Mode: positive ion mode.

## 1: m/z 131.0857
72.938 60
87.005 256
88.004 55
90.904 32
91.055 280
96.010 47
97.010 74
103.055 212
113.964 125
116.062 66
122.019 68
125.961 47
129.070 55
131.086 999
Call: Best ion formula, uncertain: C10H11+. Eluted at 356 s.

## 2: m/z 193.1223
58.066 194
67.055 156 C5H7+ (loss of C7H10O2)
81.070 147 C6H9+ (loss of C6H8O2)
93.070 140 C7H9+ (loss of C5H8O2)
95.086 243 C7H11+ (loss of C5H6O2)
105.070 272 C8H9+ (loss of C4H8O2)
107.086 129 C8H11+ (loss of C4H6O2)
119.086 202 C9H11+ (loss of C3H6O2)
133.065 132 C9H9O+ (loss of C3H8O)
133.101 213 C10H13+ (loss of C2H4O2)
135.044 472 C8H7O2+ (loss of C4H10)
147.117 861 C11H15+ (loss of CH2O2)
175.148 195
193.122 999 precursor
Call: [M+H-H2O]+ of C12H18O3; a weak lead is Jasmonic acid, CCC=CCC1C(=O)CCC1CC(=O)O or something close to it. Eluted at 358 s.
Possible structures for C12H18O3 [M+H-H2O]+ (probability): Jasmonic acid, CCC=CCC1C(=O)CCC1CC(=O)O 0.15 | not listed 0.85

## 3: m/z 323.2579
69.071 820 C5H9+
81.071 344 C6H9+
83.086 376 C6H11+
95.086 591 C7H11+
109.102 275 C8H13+
135.117 866 C10H15+ (loss of C10H20O3)
149.133 690 C11H17+ (loss of C9H18O3)
163.148 283 C12H19+ (loss of C8H16O3)
181.122 320 C11H17O2+ (loss of C9H18O)
259.243 319 C19H31+ (loss of CH2O2 + H2O)
277.253 999 C19H33O+ (loss of CH2O2)
287.236 292
305.247 434
323.258 605 precursor
Call: C20H35O3+; most likely C20H34O3 as [M+H]+. No structure assigned. Class: Prenol lipids. Eluted at 359 s.
Possible structures for C20H34O3 [M+H]+ (probability): Imbricatolic Acid, C=C1CCC2C(C)(C(=O)O)CCCC2(C)C1CCC(C)CCO 0.13 | not listed 0.87

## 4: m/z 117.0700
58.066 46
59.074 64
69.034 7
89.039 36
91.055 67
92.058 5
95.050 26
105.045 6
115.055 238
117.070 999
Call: Composition C9H9+; not identified further. Eluted at 363 s.

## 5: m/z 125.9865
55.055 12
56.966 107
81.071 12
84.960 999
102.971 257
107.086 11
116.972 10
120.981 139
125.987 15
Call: Probably not a sample metabolite as such: calcium adduct ion, CaC3H4NO2+. Eluted at 367 s.

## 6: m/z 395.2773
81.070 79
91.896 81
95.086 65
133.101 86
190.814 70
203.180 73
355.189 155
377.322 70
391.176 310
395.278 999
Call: Fragments with one fitting formula: 133.101 C10H13+, 81.070 C6H9+. Eluted at 368 s.

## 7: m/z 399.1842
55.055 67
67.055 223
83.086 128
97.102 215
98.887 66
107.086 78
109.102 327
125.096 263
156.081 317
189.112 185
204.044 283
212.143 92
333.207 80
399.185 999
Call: Fragments with one fitting formula: 156.081 C11H10N+, 125.096 C8H13O+, 109.102 C8H13+, 107.086 C8H11+, 97.102 C7H13+, 83.086 C6H11+, 67.055 C5H7+. Eluted at 369 s.

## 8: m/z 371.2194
66.926 14
81.071 20 C6H9+
95.086 23 C7H11+
97.102 28 C7H13+
172.860 18
194.934 19
253.194 28
371.219 999 precursor
Call: Best ion formula, uncertain: C21H32NaO4+. Eluted at 370 s.

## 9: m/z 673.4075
321.183 167 C20H26NaO2+
321.690 66
323.198 999 C20H28NaO2+
324.203 110
337.177 130
338.183 78
341.209 793 C20H30NaO3+
342.209 71
355.188 883 C20H28NaO4+
356.194 117
399.405 75
Call: C40H58NaO7+; most likely C40H58O7 as [M+Na]+. No structure assigned. Eluted at 374 s.

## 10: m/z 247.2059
57.071 25 C4H9+ (loss of C13H18O)
91.055 24 C7H7+ (loss of C10H20O)
93.070 28 C7H9+ (loss of C10H18O)
95.086 24 C7H11+ (loss of C10H16O)
105.070 30 C8H9+ (loss of C9H18O)
107.086 24 C8H11+ (loss of C9H16O)
119.086 26 C9H11+ (loss of C8H16O)
124.087 185
131.086 26 C10H11+ (loss of C7H16O)
133.101 23 C10H13+ (loss of C7H14O)
149.096 27 C10H13O+ (loss of C7H14)
201.163 36 C15H21+ (loss of C2H6O)
229.158 22
247.206 999 precursor
Call: Composition C17H27O+; not identified further. Eluted at 375 s.

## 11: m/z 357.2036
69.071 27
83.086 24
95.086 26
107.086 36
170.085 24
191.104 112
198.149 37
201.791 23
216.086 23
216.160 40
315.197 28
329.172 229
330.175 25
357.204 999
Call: Best ion formula, uncertain: C20H30NaO4+. Eluted at 376 s.

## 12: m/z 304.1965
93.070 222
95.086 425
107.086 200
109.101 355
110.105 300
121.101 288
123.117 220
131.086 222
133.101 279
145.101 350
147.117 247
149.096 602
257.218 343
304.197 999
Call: Fragments with one fitting formula: 95.086 C7H11+, 93.070 C7H9+. Eluted at 378 s.

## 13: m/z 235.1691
57.071 147 C4H9+ (loss of C11H14O2)
95.086 42 C7H11+ (loss of C8H12O2)
105.070 21 C8H9+ (loss of C7H14O2)
121.101 20 C9H13+ (loss of C6H10O2)
123.044 19 C7H7O2+ (loss of C8H16)
133.101 20 C10H13+ (loss of C5H10O2)
147.117 18 C11H15+ (loss of C4H8O2)
161.132 23 C12H17+ (loss of C3H6O2)
179.107 212 C11H15O2+ (loss of C4H8)
189.043 20
213.081 22
217.195 20
231.091 27
235.169 999 precursor
Call: Likely 3,5-Ditert-butyl-4-hydroxybenzaldehyde, CC(C)(C)c1cc(C=O)cc(C(C)(C)C)c1O (C15H22O2, [M+H]+). Eluted at 379 s.
Possible structures for C15H22O2 [M+H]+ (probability): 3,5-Ditert-butyl-4-hydroxybenzaldehyde, CC(C)(C)c1cc(C=O)cc(C(C)(C)C)c1O 0.81 | 3,5-Di-tert-butylsalicylaldehyde, CC(C)(C)c1cc(C=O)c(O)c(C(C)(C)C)c1 0.06 | not listed 0.13

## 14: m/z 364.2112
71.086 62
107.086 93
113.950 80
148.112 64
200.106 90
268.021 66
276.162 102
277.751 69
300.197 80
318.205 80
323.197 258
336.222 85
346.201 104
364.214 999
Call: Best ion formula, uncertain: C20H30NO5+. Eluted at 379 s.

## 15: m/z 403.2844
57.069 27
71.085 27
83.084 34
95.084 45
129.068 27
131.084 42
143.083 75
145.099 65
147.078 25
357.278 99 C24H37O2+ (loss of CH2O2)
367.263 47 C25H35O2+ (loss of 2 H2O)
385.273 999 C25H37O3+ (loss of H2O)
386.277 140
403.284 907 precursor
Call: C25H39O4+; most likely C25H38O4 as [M+H]+. No structure assigned. Class: Steroids and steroid derivatives. A better scan would help confirm this. Eluted at 381 s.
Possible structures for C25H38O4 [M+H]+ (probability): COC(=O)CCC(C)C1CCC2C3CCC4CC(O)CCC4(C)C3=CC(=O)C12C 0.30 | COC(=O)CCC(C)C1CCC2C3C(=O)CC4CCCCC4(C)C3CC(=O)C12C 0.04 | COC(=O)CCC(C)C1CCC2C3C(=O)CC4CCCCC4(C)C3C(=O)CC12C 0.03 | 5beta-Cholanic acid 3,7-dione methyl ester, COC(=O)CCC(C)C1CCC2C3C(=O)CC4CC(=O)CCC4(C)C3CCC12C 0.03 | not listed 0.60

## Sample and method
Mass spectrometer: Q Exactive
Study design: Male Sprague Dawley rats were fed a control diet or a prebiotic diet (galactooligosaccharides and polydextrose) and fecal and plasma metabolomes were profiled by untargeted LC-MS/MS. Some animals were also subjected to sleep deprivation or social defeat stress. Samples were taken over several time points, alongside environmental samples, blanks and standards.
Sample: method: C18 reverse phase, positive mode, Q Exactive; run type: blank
Project: ONR Primary - Stool and Plasma
Keywords: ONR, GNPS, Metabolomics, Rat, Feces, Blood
